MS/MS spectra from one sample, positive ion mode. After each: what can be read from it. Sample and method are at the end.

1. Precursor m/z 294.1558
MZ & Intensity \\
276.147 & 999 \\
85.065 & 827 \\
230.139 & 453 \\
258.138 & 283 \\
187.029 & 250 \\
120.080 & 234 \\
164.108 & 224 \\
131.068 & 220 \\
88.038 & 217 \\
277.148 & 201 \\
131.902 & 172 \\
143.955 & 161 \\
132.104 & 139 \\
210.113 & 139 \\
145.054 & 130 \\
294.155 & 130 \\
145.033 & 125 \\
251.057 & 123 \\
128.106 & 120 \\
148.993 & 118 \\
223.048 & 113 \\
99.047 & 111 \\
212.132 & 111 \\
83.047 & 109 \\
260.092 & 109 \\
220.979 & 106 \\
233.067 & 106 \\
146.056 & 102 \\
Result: Ion formula C12H24NO7+; adduct and structure open. A better scan would help confirm this. Retention 1.0 min.

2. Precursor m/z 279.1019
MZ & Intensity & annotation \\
85.065 & 999 & C5H9O+ \\
150.061 & 733 &  \\
104.052 & 445 & C4H10NS+ \\
133.032 & 347 & C5H9O2S+ \\
130.049 & 244 & C5H8NO3+ \\
84.044 & 238 & C4H6NO+ \\
131.072 & 211 &  \\
223.051 & 160 &  \\
279.103 & 157 & precursor \\
216.067 & 145 &  \\
176.099 & 116 &  \\
163.045 & 113 & C9H9NS+• \\
130.086 & 96 & C6H12NO2+ \\
151.062 & 95 &  \\
149.080 & 91 & C6H13O4+ \\
186.073 & 78 &  \\
112.044 & 77 &  \\
150.105 & 72 &  \\
207.034 & 69 &  \\
233.039 & 69 &  \\
86.065 & 68 &  \\
86.096 & 64 & C5H12N+ \\
260.152 & 64 &  \\
187.028 & 62 &  \\
224.112 & 61 &  \\
120.084 & 60 & C5H14NS+ \\
135.113 & 60 & C5H15N2O2+ \\
157.050 & 60 & C7H9O4+ \\
Result: [M+H]+ of C10H18N2O5S; best candidate, uncertain: gamma-Glutamylmethionine, CSCCC(NC(=O)CCC(N)C(=O)O)C(=O)O. Estimated probability 0.52. Retention 1.0 min.
Structure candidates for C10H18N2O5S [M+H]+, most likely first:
- gamma-Glutamylmethionine, CSCCC(NC(=O)CCC(N)C(=O)O)C(=O)O (0.52)
- something else (0.48)

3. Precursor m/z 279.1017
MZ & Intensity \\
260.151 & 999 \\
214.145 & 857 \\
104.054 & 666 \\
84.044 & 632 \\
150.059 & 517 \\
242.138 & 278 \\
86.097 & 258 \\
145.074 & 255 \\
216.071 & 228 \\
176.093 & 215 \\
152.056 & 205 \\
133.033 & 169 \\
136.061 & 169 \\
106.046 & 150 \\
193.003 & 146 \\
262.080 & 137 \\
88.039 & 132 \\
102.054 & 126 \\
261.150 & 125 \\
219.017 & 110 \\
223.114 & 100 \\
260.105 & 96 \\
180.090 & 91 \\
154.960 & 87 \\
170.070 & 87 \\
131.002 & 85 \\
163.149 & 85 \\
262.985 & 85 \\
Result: Ion formula probably C10H19N2O5S+. Retention 1.1 min.

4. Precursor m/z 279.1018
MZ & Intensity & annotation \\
150.058 & 999 & C5H12NO2S+ \\
85.064 & 559 & C5H9O+ \\
104.052 & 344 & C4H10NS+ \\
133.034 & 322 &  \\
84.045 & 198 & C4H6NO+ \\
216.066 & 173 &  \\
279.103 & 172 & precursor \\
130.050 & 136 & C5H8NO3+ \\
251.041 & 105 &  \\
131.070 & 103 & C6H11O3+ \\
132.073 & 94 &  \\
262.075 & 92 &  \\
223.050 & 77 &  \\
84.960 & 74 &  \\
176.092 & 73 & C7H14NO4+ \\
233.034 & 65 &  \\
149.081 & 60 & C6H13O4+ \\
136.060 & 59 & C4H10NO4+ \\
146.995 & 56 &  \\
132.105 & 54 &  \\
260.149 & 54 &  \\
205.039 & 51 &  \\
86.067 & 46 &  \\
157.020 & 44 &  \\
131.053 & 43 &  \\
168.062 & 43 &  \\
87.049 & 43 &  \\
113.055 & 43 &  \\
Result: [M+H]+ of C10H18N2O5S; best candidate, uncertain: gamma-Glutamylmethionine, CSCCC(NC(=O)CCC(N)C(=O)O)C(=O)O. Estimated probability 0.65. Retention 1.0 min.
Structure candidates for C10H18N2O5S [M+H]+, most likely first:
- gamma-Glutamylmethionine, CSCCC(NC(=O)CCC(N)C(=O)O)C(=O)O (0.65)
- something else (0.35)

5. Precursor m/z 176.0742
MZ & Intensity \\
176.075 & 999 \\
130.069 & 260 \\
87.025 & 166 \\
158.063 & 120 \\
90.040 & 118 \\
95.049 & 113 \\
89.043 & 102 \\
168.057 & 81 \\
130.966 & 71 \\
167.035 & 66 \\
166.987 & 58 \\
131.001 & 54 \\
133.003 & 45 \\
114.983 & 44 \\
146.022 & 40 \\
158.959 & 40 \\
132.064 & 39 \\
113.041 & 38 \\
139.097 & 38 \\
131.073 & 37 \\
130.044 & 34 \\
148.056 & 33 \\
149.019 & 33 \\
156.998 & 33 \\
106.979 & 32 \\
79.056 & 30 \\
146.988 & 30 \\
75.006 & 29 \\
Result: C7H14NO2S+; most likely C7H13NO2S as [M+H]+. No structure assigned. Retention 0.9 min.

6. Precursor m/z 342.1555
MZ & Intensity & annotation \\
120.081 & 999 & C8H10N+ \\
166.087 & 865 & C9H12NO2+ \\
163.076 & 195 & C10H11O2+ \\
105.035 & 127 &  \\
167.091 & 88 &  \\
166.059 & 75 &  \\
149.013 & 41 &  \\
191.066 & 31 &  \\
261.070 & 28 &  \\
77.039 & 28 &  \\
103.054 & 28 &  \\
149.062 & 28 &  \\
151.016 & 27 &  \\
165.978 & 26 &  \\
180.011 & 25 &  \\
169.013 & 25 &  \\
112.008 & 23 &  \\
107.051 & 23 &  \\
144.961 & 23 &  \\
147.988 & 23 &  \\
164.985 & 22 &  \\
298.034 & 22 &  \\
303.283 & 22 &  \\
121.085 & 21 &  \\
Result: C16H24NO7+; most likely C16H23NO7 as [M+H]+. No structure assigned. Likely class: Carboxylic acids and derivatives. Estimated probability 0.74. Retention 1.1 min.

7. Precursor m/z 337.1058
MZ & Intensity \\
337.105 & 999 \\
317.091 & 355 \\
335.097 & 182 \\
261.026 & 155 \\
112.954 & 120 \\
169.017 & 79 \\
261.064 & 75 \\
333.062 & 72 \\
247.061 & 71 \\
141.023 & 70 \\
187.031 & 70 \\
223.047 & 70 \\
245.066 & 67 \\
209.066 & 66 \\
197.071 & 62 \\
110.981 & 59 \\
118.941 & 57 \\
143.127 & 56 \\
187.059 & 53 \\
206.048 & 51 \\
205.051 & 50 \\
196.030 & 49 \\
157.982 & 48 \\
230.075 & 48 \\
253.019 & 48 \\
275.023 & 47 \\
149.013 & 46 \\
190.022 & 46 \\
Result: Ion formula probably C18H18NaO5+. Another ion of the same compound would help confirm this. Retention 0.9 min.

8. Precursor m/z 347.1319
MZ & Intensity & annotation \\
171.064 & 999 & C6H12NaO4+ \\
167.032 & 931 & C6H8NaO4+ \\
185.043 & 625 & C6H10NaO5+ \\
199.060 & 272 &  \\
123.042 & 161 & C5H8NaO2+ \\
168.040 & 146 &  \\
197.082 & 87 & C10H13O4+ \\
130.982 & 75 &  \\
203.005 & 61 &  \\
185.160 & 53 &  \\
259.048 & 50 &  \\
219.998 & 49 &  \\
161.129 & 48 &  \\
233.030 & 46 &  \\
140.966 & 43 & CHO8+ \\
182.039 & 43 &  \\
165.080 & 42 &  \\
89.059 & 40 &  \\
133.965 & 40 &  \\
147.985 & 40 &  \\
226.973 & 39 &  \\
291.123 & 39 &  \\
314.058 & 39 &  \\
187.929 & 38 &  \\
207.022 & 38 &  \\
261.103 & 38 &  \\
295.133 & 38 &  \\
242.040 & 37 &  \\
Result: Ion formula probably C13H24NaO9+. Estimated probability 0.57. Retention 1.0 min.

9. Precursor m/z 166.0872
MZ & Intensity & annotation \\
120.081 & 999 & C8H10N+ (loss of CH2O2) \\
85.065 & 616 & C5H9O+ (loss of C4H3NO) \\
131.070 & 231 &  \\
166.086 & 196 & precursor \\
149.083 & 103 & C9H11NO+• \\
103.053 & 92 & C8H7+ (loss of CH5NO2) \\
95.049 & 88 & C6H7O+ (loss of C3H5NO) \\
121.085 & 81 &  \\
131.051 & 62 &  \\
84.959 & 47 &  \\
79.054 & 45 & C6H7+ (loss of C3H5NO2) \\
149.059 & 45 & C9H9O2+ (loss of NH3) \\
93.069 & 24 &  \\
Result: C9H12NO2+; most likely C9H11NO2 as [M+H]+. No structure assigned. Estimated probability 0.88. Retention 0.9 min.
Structure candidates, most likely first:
- Phenylalanine, NC(Cc1ccccc1)C(=O)O as [M+H]+ (0.16)
- Cinnamic acid, O=C(O)C=Cc1ccccc1 as [M+NH4]+ (0.05)
- something else (0.79)

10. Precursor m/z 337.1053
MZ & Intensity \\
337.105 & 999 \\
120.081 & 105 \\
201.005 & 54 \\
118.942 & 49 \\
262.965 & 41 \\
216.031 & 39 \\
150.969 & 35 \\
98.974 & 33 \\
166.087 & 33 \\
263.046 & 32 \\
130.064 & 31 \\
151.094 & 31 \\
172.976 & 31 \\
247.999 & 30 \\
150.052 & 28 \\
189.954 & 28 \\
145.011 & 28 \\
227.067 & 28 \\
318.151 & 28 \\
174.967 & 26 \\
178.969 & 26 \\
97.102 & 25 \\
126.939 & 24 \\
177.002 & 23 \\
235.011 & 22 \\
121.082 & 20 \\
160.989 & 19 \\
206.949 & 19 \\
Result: By mass alone: 166.087 C9H12NO2+, 120.081 C8H10N+. No confident formula. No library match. Retention 1.2 min.

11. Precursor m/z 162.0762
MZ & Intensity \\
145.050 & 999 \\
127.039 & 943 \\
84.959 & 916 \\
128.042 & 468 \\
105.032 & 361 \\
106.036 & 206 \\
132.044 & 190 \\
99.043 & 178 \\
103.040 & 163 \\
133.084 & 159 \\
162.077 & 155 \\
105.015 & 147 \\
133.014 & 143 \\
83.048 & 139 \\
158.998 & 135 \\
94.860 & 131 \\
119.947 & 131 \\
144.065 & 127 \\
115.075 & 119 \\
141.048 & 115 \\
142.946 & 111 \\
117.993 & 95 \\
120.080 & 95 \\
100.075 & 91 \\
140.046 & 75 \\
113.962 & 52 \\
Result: Ion formula C6H12NO4+; adduct and structure open. A better scan would help confirm this. Some main peaks are unassigned, so the spectrum may be mixed. Retention 1.0 min.

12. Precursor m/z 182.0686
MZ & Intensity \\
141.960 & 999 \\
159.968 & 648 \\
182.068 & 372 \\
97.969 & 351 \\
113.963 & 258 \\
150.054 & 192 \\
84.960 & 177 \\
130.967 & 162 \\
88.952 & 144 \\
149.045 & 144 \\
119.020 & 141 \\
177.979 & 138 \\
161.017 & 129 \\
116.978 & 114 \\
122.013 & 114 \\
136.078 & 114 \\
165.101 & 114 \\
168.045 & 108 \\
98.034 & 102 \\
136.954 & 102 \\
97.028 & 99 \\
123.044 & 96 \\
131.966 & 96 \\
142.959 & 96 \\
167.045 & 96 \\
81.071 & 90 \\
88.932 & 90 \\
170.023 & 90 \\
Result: By mass alone: 149.045 C6H5N4O+. No confident formula. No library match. Retention 1.1 min.

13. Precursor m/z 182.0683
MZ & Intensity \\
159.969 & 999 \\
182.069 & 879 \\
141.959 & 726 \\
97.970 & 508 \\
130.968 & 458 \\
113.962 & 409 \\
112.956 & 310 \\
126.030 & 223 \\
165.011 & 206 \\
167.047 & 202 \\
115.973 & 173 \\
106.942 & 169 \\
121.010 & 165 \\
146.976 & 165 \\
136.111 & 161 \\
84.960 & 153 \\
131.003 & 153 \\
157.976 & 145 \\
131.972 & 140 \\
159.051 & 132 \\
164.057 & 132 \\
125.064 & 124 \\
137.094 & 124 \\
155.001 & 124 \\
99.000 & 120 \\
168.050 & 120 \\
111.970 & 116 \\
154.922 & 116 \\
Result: Mass differences fit H2O to 164.057. No confident formula. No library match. Retention 1.1 min.

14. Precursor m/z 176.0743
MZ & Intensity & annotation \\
176.075 & 999 & precursor \\
130.068 & 486 & C6H12NS+ (loss of CH2O2) \\
158.062 & 228 &  \\
89.042 & 170 & C4H9S+ (loss of C3H5NO2) \\
95.048 & 170 & C6H7O+ (loss of CH7NOS) \\
90.035 & 85 &  \\
116.074 & 84 &  \\
91.039 & 65 &  \\
87.026 & 49 & C4H7S+ (loss of C3H7NO2) \\
140.022 & 46 &  \\
103.023 & 43 &  \\
100.028 & 42 &  \\
119.050 & 42 &  \\
102.077 & 39 &  \\
141.095 & 39 &  \\
114.044 & 37 &  \\
149.011 & 37 &  \\
89.020 & 36 &  \\
168.048 & 36 &  \\
159.039 & 35 &  \\
113.059 & 34 & C6H9O2+ (loss of CH5NS) \\
129.068 & 34 &  \\
100.993 & 33 &  \\
114.980 & 33 &  \\
131.000 & 33 &  \\
90.952 & 30 &  \\
92.027 & 30 &  \\
98.977 & 30 &  \\
Result: C7H14NO2S+; most likely C7H13NO2S as [M+H]+. No structure assigned. Estimated probability 0.83. Retention 0.9 min.

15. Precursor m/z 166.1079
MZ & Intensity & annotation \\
85.064 & 999 & C5H9O+ (loss of CH7NO3) \\
120.081 & 690 &  \\
131.071 & 189 & C6H11O3+ (loss of H2O + NH3) \\
149.080 & 183 &  \\
84.960 & 144 &  \\
95.051 & 124 &  \\
150.087 & 79 &  \\
121.032 & 76 &  \\
140.025 & 72 &  \\
107.051 & 60 &  \\
121.082 & 49 &  \\
103.054 & 46 &  \\
112.035 & 42 &  \\
131.018 & 38 &  \\
103.025 & 37 &  \\
149.028 & 33 &  \\
140.980 & 31 &  \\
136.954 & 28 &  \\
122.015 & 26 &  \\
105.033 & 26 &  \\
119.962 & 25 &  \\
142.056 & 25 &  \\
87.085 & 22 &  \\
109.050 & 22 &  \\
91.003 & 21 &  \\
123.002 & 20 &  \\
Result: C6H16NO4+; most likely C6H12O4 as [M+NH4]+. No structure assigned. A better scan would help confirm this. Estimated probability 0.93. Retention 0.9 min.
Structure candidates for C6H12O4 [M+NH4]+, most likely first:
- Pantoic acid, CC(C)(CO)C(O)C(=O)O (0.25)
- 2,3-Dihydroxy-3-methylpentanoic acid, CCC(C)(O)C(O)C(=O)O (0.10)
- something else (0.65)

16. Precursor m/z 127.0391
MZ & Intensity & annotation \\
127.039 & 999 & precursor \\
109.028 & 618 & C6H5O2+ (loss of H2O) \\
83.049 & 311 & C5H7O+ (loss of CO2) \\
84.959 & 171 &  \\
110.033 & 63 &  \\
82.066 & 24 &  \\
108.915 & 21 &  \\
101.064 & 21 &  \\
85.076 & 16 &  \\
90.947 & 15 &  \\
102.967 & 15 &  \\
84.046 & 14 &  \\
109.064 & 13 &  \\
Result: Ion formula probably C6H7O3+. A better scan would help confirm this. Estimated probability 0.69. Retention 1.2 min.

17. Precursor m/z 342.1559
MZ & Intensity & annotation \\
166.086 & 999 & C9H12NO2+ \\
120.081 & 670 & C8H10N+ \\
163.077 & 318 &  \\
105.033 & 142 & C7H5O+ \\
167.089 & 74 &  \\
131.050 & 41 & C9H7O+ \\
121.084 & 37 &  \\
145.051 & 32 &  \\
164.078 & 32 &  \\
149.058 & 24 &  \\
Result: C16H24NO7+; most likely C16H23NO7 as [M+H]+. No structure assigned. Likely class: Carboxylic acids and derivatives. Estimated probability 0.75. Retention 1.1 min.

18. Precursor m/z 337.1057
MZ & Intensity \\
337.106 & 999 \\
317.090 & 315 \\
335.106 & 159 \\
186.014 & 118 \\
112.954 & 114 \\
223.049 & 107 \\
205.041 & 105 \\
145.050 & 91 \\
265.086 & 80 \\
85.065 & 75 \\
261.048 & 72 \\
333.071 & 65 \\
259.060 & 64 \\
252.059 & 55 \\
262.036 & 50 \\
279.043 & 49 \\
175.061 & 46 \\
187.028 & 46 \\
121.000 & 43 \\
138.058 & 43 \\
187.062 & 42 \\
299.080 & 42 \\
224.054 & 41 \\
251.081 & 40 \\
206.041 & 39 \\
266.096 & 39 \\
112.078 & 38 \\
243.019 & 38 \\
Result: Ion formula probably C18H18NaO5+. Another ion of the same compound would help confirm this. Retention 0.9 min.

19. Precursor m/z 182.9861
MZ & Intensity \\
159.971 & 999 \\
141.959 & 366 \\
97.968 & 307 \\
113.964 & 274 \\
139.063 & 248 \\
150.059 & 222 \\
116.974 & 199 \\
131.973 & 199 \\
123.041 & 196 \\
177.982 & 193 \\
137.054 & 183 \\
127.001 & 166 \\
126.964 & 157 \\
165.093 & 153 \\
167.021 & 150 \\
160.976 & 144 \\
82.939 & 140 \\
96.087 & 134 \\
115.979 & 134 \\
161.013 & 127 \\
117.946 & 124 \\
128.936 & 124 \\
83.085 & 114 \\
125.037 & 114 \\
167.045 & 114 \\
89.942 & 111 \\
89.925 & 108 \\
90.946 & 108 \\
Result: Likely inorganic or metal-containing ion. A better scan would help confirm this. Estimated probability 0.77. Retention 1.1 min.

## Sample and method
Source: Homo sapiens
MS platform: maXis
Study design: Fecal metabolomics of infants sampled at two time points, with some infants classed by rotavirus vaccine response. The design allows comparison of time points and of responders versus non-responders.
This injection: extract: ethanol extraction; material: stool; recent antibiotic use: <1 month; clinical group: rotavirus vaccine responder
Title: CMI - UVA Fecal Metabolomics 10.11.2018
